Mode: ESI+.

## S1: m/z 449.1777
strong (>30%): 449.1783 [precursor]
medium (5-30%): 333.0945 [C15H18NaO7+] 125.0964 [C8H13O+] 133.0650 [C9H9O+] 133.1011 [C10H13+]
weak (<5%): 149.0964 [C10H13O+] 227.1282 [C12H19O4+] 107.0856 [C8H11+] 97.1012 [C7H13+] 131.0857 [C10H11+] 229.0685 [C8H14NaO6+] 81.0701 [C6H9+] 189.1123 [C9H17O4+] 334.0993 134.0684 245.1383 [C12H21O5+] 93.0702 [C7H9+] 209.1177 [C12H17O3+]
Call: Best ion formula, uncertain: C21H30NaO9+. Another ion of the same compound would help confirm this. Confidence 0.70. Retention time: 3.2 min.

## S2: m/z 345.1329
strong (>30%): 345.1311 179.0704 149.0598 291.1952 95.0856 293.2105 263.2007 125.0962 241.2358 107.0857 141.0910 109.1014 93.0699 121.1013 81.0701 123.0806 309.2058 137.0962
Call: By mass alone: 121.1013 C9H13+, 109.1014 C8H13+, 107.0857 C8H11+, 95.0856 C7H11+, 93.0699 C7H9+, 81.0701 C6H9+. Retention time: 3.3 min.

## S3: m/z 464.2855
strong (>30%): 149.0599 [C9H9O2+] 149.0236 [C8H5O3+] 241.1436 [C13H21O4+] 429.2487 [C22H37O8+] 227.1282 [C12H19O4+]
medium (5-30%): 125.0963 [C8H13O+] 245.1384 [C12H21O5+] 203.1279 [C10H19O4+] 139.1119 [C9H15O+] 89.0599 [C4H9O2+] 189.1123 [C9H17O4+] 259.1541 [C13H23O5+] 97.1013 [C7H13+] 193.0861 [C11H13O3+] 105.0337 [C7H5O+] 121.1014 [C9H13+] 411.2383 [C22H35O7+] 430.2520
Call: Best ion formula, uncertain: C22H42NO9+. Retention time: 3.3 min.

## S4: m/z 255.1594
strong (>30%): 195.1381 [C12H19O2+]
medium (5-30%): 109.1013 [C8H13+] 196.1415 139.0754 [C8H11O2+] 151.1482 [C11H19+] 255.1591 [precursor] 57.0704 [C4H9+] 149.1326 [C11H17+] 95.0856 [C7H11+] 167.1432 [C11H19O+] 137.0962 [C9H13O+]
weak (<5%): 125.0963 [C8H13O+] 191.1431 [C13H19O+] 135.0804 149.0598 193.1588 107.0855 111.0805
Call: C14H23O4+; most likely C14H22O4 as [M+H]+. No structure assigned. Confidence 0.90. Retention time: 3.3 min.

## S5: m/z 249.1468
strong (>30%): 249.1465 [precursor]
medium (5-30%): 124.0874 161.0963 [C11H13O+] 121.0648 [C8H9O+] 95.0856 [C7H11+] 67.0547 [C5H7+] 109.1013 [C8H13+] 107.0857 [C8H11+] 119.0857 [C9H11+] 231.1381 133.1015 [C10H13+] 93.0701 [C7H9+] 59.0497 [C3H7O+] 121.1013 [C9H13+] 135.0803 [C9H11O+] 81.0703 [C6H9+] 95.0493 [C6H7O+] 69.0703 [C5H9+]
Call: C13H22NaO3+; most likely C13H22O3 as [M+Na]+. No structure assigned. Another ion of the same compound would help confirm this. Confidence 0.87. Retention time: 3.3 min.

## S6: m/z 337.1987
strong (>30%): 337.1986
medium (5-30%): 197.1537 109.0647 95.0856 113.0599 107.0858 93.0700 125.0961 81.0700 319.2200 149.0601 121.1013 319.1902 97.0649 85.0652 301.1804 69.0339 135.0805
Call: By mass alone: 121.1013 C9H13+, 113.0599 C6H9O2+, 107.0858 C8H11+, 97.0649 C6H9O+, 95.0856 C7H11+, 93.0700 C7H9+, 85.0652 C5H9O+, 81.0700 C6H9+, 69.0339 C4H5O+. Tentative formulas, best first: C14H29N2O7+ (86% of fragment height); C17H30NaO5+ (86% of fragment height). Retention time: 3.3 min.

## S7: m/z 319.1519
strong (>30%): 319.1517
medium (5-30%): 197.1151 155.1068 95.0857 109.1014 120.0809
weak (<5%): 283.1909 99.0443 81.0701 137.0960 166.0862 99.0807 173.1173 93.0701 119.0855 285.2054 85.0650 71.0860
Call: By mass alone: 120.0809 C8H10N+, 119.0855 C9H11+, 109.1014 C8H13+, 99.0807 C6H11O+, 99.0443 C5H7O2+, 95.0857 C7H11+, 93.0701 C7H9+, 85.0650 C5H9O+, 81.0701 C6H9+, 71.0860 C5H11+. Often a marker: 120.0809 (phenylalanine immonium); isomers are possible. Retention time: 3.3 min.

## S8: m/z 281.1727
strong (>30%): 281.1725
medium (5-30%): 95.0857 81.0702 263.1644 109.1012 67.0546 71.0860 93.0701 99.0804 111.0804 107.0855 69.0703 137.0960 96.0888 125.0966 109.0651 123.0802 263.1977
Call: By mass alone: 125.0966 C8H13O+, 109.1012 C8H13+, 95.0857 C7H11+, 81.0702 C6H9+, 71.0860 C5H11+, 69.0703 C5H9+, 67.0546 C5H7+. Tentative formulas, best first: C10H26N4O3P+ (91% of fragment height). Retention time: 3.3 min.

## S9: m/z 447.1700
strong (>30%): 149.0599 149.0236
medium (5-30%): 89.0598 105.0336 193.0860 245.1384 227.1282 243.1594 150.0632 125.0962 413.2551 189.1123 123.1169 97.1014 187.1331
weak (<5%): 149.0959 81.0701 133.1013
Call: By mass alone: 123.1169 C9H15+, 97.1014 C7H13+, 89.0598 C4H9O2+. Often a marker: 89.0598 (polyethylene glycol unit); isomers are possible. Retention time: 3.3 min.

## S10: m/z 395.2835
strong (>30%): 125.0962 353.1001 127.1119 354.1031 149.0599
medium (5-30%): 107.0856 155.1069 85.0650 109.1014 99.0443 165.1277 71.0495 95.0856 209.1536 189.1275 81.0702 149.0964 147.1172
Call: By mass alone: 165.1277 C11H17O+, 155.1069 C9H15O2+, 149.0964 C10H13O+, 147.1172 C11H15+, 127.1119 C8H15O+, 109.1014 C8H13+, 107.0856 C8H11+, 99.0443 C5H7O2+, 95.0856 C7H11+, 85.0650 C5H9O+, 81.0702 C6H9+, 71.0495 C4H7O+. Retention time: 3.3 min.

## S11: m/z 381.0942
strong (>30%): 381.0945 [precursor] 197.1537
medium (5-30%): 163.0735 [C8H12NaO2+] 99.0441 [C5H7O2+] 125.0962 [C8H13O+] 113.0598 [C6H9O2+] 95.0858 [C7H11+] 81.0702 [C6H9+] 107.0856 [C8H11+] 109.0645 [C7H9O+] 95.0493 [C6H7O+] 221.1168 111.0807 [C7H11O+] 121.1014 [C9H13+] 149.0600 [C9H9O2+] 109.1011 [C8H13+] 119.0857 [C9H11+] 133.1014 [C10H13+]
Call: Best ion formula, uncertain: C19H18NaO7+. A better scan would help confirm this. Confidence 0.80. Retention time: 3.3 min.

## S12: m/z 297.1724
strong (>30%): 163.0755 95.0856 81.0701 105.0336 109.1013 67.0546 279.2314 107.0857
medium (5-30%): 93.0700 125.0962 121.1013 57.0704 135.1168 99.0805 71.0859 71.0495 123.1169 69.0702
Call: By mass alone: 135.1168 C10H15+, 123.1169 C9H15+, 121.1013 C9H13+, 109.1013 C8H13+, 107.0857 C8H11+, 95.0856 C7H11+, 93.0700 C7H9+, 81.0701 C6H9+, 71.0859 C5H11+, 71.0495 C4H7O+, 69.0702 C5H9+, 67.0546 C5H7+, 57.0704 C4H9+. Tentative formulas, best first: C16H26ClN2O+ (95% of fragment height). Retention time: 3.3 min.

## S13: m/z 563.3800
strong (>30%): 563.3762 [precursor]
medium (5-30%): 59.0496 [C3H7O+] 125.0962 [C8H13O+] 227.1278 [C12H19O4+] 189.1125 [C9H17O4+] 107.0854 [C8H11+] 97.1010 [C7H13+] 83.0859 [C6H11+] 123.0809 [C8H11O+] 83.0495 [C5H7O+] 81.0703 [C6H9+] 93.0704 [C7H9+] 447.2755 95.0496 [C6H7O+] 111.0808 [C7H11O+] 213.1136 [C11H17O4+] 55.0549 [C4H7+] 95.0858 [C7H11+]
Call: Tentatively PPG (9), CC(O)COC(C)COC(C)COC(C)COC(C)COC(C)COC(C)COC(C)COC(C)CO (C27H56O10, [M+Na]+). Another ion of the same compound would help confirm this. Confidence 0.53. Retention time: 3.3 min.

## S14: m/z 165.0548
strong (>30%): 165.0548 [precursor] 121.0285 [C7H5O2+]
medium (5-30%): 124.0870
weak (<5%): 122.0318
Call: Best ion formula, uncertain: C9H9O3+. Confidence 0.67. Retention time: 3.3 min.

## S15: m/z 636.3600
strong (>30%): 227.1279 [C12H19O4+] 125.0962 [C8H13O+] 189.1121 [C9H17O4+] 97.1014 [C7H13+] 245.1377 [C12H21O5+] 151.0755 [C9H11O2+]
medium (5-30%): 123.0804 [C8H11O+] 413.2159 [C21H33O8+] 415.2337 [C21H35O8+] 95.0855 [C7H11+] 83.0859 [C6H11+] 107.0855 [C8H11+] 171.1009 [C9H15O3+] 431.2290 [C21H35O9+] 228.1310 353.0994 81.0702 [C6H9+] 397.2219 [C21H33O7+]
Call: Best ion formula, uncertain: C30H54NO13+. Retention time: 3.3 min.

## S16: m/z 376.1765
strong (>30%): 183.1017 [C10H15O3+] 149.0599 [C9H9O2+] 193.0497 [C10H9O4+] 155.1068 [C9H15O2+] 165.0910 [C10H13O2+] 165.0549 [C9H9O3+] 125.0962 [C8H13O+]
medium (5-30%): 95.0856 [C7H11+] 167.1068 [C10H15O2+] 123.0806 [C8H11O+] 341.1957 93.0699 [C7H9+] 105.0335 [C7H5O+] 107.0855 [C8H11+] 195.1019 [C11H15O3+] 109.1012 [C8H13+] 149.0961 [C10H13O+] 99.0805 [C6H11O+]
Call: Best ion formula, uncertain: C20H26NO6+. A better scan would help confirm this. Confidence 0.78. Retention time: 3.3 min.

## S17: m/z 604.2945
strong (>30%): 227.1437 [C16H19O+] 143.0857 [C11H11+] 169.1013 [C13H13+] 95.0493 [C6H7O+]
medium (5-30%): 287.1638 [C18H23O3+] 185.1326 [C14H17+] 228.1469 209.1328 [C16H17+] 117.0700 [C9H9+] 129.0701 [C10H9+] 105.0700 [C8H9+] 141.0700 [C11H9+] 147.0806 [C10H11O+] 91.0543 [C7H7+] 157.1014 [C12H13+] 167.0856 [C13H11+] 131.0856 [C10H11+] 183.1171 [C14H15+]
Call: C28H46NO13+; most likely C28H42O13 as [M+NH4]+. No structure assigned. A better scan would help confirm this. Confidence 0.87. Retention time: 3.4 min.

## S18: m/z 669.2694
strong (>30%): 169.1013 [C13H13+] 227.1437 [C16H19O+] 95.0493 [C6H7O+] 669.2701 [precursor] 609.2510 [C28H42NaO13+] 141.0699 [C11H9+] 143.0855 [C11H11+] 89.0599 [C4H9O2+] 549.2328
medium (5-30%): 83.0494 [C5H7O+] 67.0547 [C5H7+] 489.2079 [C24H34NaO9+] 105.0697 [C8H9+] 117.0699 [C9H9+] 91.0544 [C7H7+] 81.0701 [C6H9+] 429.1895 [C22H30NaO7+] 185.1321 [C14H17+]
Call: C30H46NaO15+; most likely C30H46O15 as [M+Na]+. No structure assigned. Another ion of the same compound would help confirm this. Confidence 0.79. Retention time: 3.4 min.

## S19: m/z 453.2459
strong (>30%): 453.2457 [precursor]
medium (5-30%): 227.1281 [C12H19O4+] 163.1119 [C11H15O+] 125.0962 [C8H13O+] 135.1169 [C10H15+] 97.1013 [C7H13+] 107.0856 [C8H11+] 95.0857 [C7H11+]
weak (<5%): 209.1158 145.1012 [C11H13+] 83.0857 [C6H11+] 93.0700 [C7H9+] 189.1124 [C9H17O4+] 181.1224 [C11H17O2+] 81.0701 [C6H9+] 228.1316 121.1015 [C9H13+] 99.0442 [C5H7O2+]
Call: Best ion formula, uncertain: C24H37O8+. Another ion of the same compound would help confirm this. Confidence 0.69. Retention time: 3.4 min.

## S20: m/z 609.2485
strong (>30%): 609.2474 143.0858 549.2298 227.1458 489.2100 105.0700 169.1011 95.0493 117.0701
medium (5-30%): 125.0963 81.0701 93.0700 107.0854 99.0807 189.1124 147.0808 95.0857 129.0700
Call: Precursor loses C2H4O2 to 549.2298. By mass alone: 169.1011 C13H13+, 143.0858 C11H11+, 129.0700 C10H9+, 125.0963 C8H13O+, 117.0701 C9H9+, 107.0854 C8H11+, 105.0700 C8H9+, 99.0807 C6H11O+, 95.0857 C7H11+, 95.0493 C6H7O+, 93.0700 C7H9+, 81.0701 C6H9+. Retention time: 3.4 min.

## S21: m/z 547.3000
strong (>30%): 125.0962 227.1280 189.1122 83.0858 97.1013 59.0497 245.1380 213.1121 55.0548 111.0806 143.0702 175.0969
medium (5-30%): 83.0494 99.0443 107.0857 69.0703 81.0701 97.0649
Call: By mass alone: 107.0857 C8H11+, 99.0443 C5H7O2+, 97.1013 C7H13+, 97.0649 C6H9O+, 83.0858 C6H11+, 83.0494 C5H7O+, 81.0701 C6H9+, 69.0703 C5H9+, 59.0497 C3H7O+, 55.0548 C4H7+. Tentative formulas, best first: C29H43N2O8+ (100% of fragment height). Retention time: 3.4 min.

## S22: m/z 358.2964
strong (>30%): 149.0599 [C9H9O2+] 295.1902 209.1176 95.0856 [C7H11+] 123.0805 [C8H11O+] 105.0336 [C7H5O+] 81.0701 [C6H9+] 93.0700 [C7H9+] 277.2163 [C18H29O2+] 125.0961 [C8H13O+] 177.1639 [C13H21+]
medium (5-30%): 107.0856 [C8H11+] 99.0443 [C5H7O2+] 109.1011 [C8H13+] 97.0649 [C6H9O+] 121.1014 [C9H13+] 109.0648 [C7H9O+] 99.0807 [C6H11O+]
Call: Best ion formula, uncertain: C20H40NO4+. A better scan would help confirm this. Confidence 0.75. Retention time: 3.4 min.

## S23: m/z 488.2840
strong (>30%): 227.1281 [C12H19O4+]
medium (5-30%): 245.1384 [C12H21O5+] 453.2485 [C24H37O8+] 163.1119 [C11H15O+] 125.0962 [C8H13O+] 189.1122 [C9H17O4+] 135.1169 [C10H15+] 228.1315 283.1537 [C15H23O5+] 97.1013 [C7H13+] 454.2518 107.0856 [C8H11+] 145.1014 [C11H13+] 95.0856 [C7H11+]
weak (<5%): 181.1224 [C11H17O2+] 93.0699 [C7H9+] 171.1021 [C9H15O3+] 246.1417
Call: Best ion formula, uncertain: C24H42NO9+. Another ion of the same compound would help confirm this. Confidence 0.60. Retention time: 3.4 min.

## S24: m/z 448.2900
strong (>30%): 227.1281 [C12H19O4+] 413.2539 [C22H37O7+] 245.1384 [C12H21O5+] 123.1169 [C9H15+] 189.1122 [C9H17O4+] 125.0962 [C8H13O+]
medium (5-30%): 243.1591 [C13H23O4+] 187.1330 [C10H19O3+] 97.1013 [C7H13+] 414.2571 81.0701 [C6H9+] 133.1012 [C10H13+] 83.0858 [C6H11+] 133.0649 [C9H9O+] 228.1315 107.0857 [C8H11+] 93.0700 [C7H9+] 171.1018 [C9H15O3+]
Call: Best ion formula, uncertain: C22H42NO8+. Retention time: 3.4 min.

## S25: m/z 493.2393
strong (>30%): 493.2390 [precursor]
medium (5-30%): 149.0598 [C9H9O2+] 89.0599 [C4H9O2+] 133.0859 [C6H13O3+] 249.1096 [C12H18NaO4+]
weak (<5%): 125.0963 [C8H13O+] 99.0441 [C5H7O2+] 95.0858 [C7H11+] 107.0853 [C8H11+] 123.0802 [C8H11O+] 109.1011 [C8H13+] 133.1011 [C10H13+] 305.1348 [C15H22NaO5+] 93.0697 [C7H9+] 81.0699 [C6H9+] 149.0957 [C10H13O+] 95.0490 [C6H7O+] 109.0645 [C7H9O+]
Call: Best ion formula, uncertain: C24H38NaO9+. Confidence 0.56. Retention time: 3.4 min.

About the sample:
Sample origin: Homo sapiens
Acquired on: Q Exactive
Sample: method: C18 reverse phase, positive ESI, Q Exactive; material: oral cavity swab; extract: ethanol-water (9:1); time: day 4
